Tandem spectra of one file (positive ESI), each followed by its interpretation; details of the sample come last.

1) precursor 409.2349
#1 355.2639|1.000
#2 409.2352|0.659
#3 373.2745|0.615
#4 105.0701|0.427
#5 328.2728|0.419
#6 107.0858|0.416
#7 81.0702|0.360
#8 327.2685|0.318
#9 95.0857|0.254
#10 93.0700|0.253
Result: The ion is C24H34NaO4+. This ion alone may not settle the call. Retention time: 4.4 min.

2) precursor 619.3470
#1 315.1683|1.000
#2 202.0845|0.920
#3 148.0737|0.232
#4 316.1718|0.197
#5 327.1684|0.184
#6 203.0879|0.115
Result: Likely Stercobilinogen, CCC1C(=O)NC(Cc2[nH]c(Cc3[nH]c(CC4NC(=O)C(C)C4CC)c(C)c3CCC(=O)O)c(CCC(=O)O)c2C)C1C (C33H48N4O6, [M+Na]+). Retention time: 4.5 min.
Fragment ions: 148.0737 C7H11NNaO+ | 202.0845 C10H13NNaO2+
Ranked candidates for C33H48N4O6 [M+Na]+: Stercobilinogen, CCC1C(=O)NC(Cc2[nH]c(Cc3[nH]c(CC4NC(=O)C(C)C4CC)c(C)c3CCC(=O)O)c(CCC(=O)O)c2C)C1C: 0.77 | something else: 0.23

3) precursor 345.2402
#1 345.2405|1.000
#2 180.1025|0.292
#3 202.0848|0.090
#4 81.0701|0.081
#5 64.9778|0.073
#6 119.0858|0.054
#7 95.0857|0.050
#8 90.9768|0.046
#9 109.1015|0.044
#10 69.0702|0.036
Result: Tentative composition C20H34NaO3+. The call may need more than this one scan. Retention time: 4.5 min.

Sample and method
Organism: Homo sapiens
Mass spectrometer: Q Exactive
This injection: treatment: omnivore diet; material: feces; material form: aqueous; method: Q Exactive, C18 reverse phase, positive mode; extract: methanol-water (1:1)
Dataset: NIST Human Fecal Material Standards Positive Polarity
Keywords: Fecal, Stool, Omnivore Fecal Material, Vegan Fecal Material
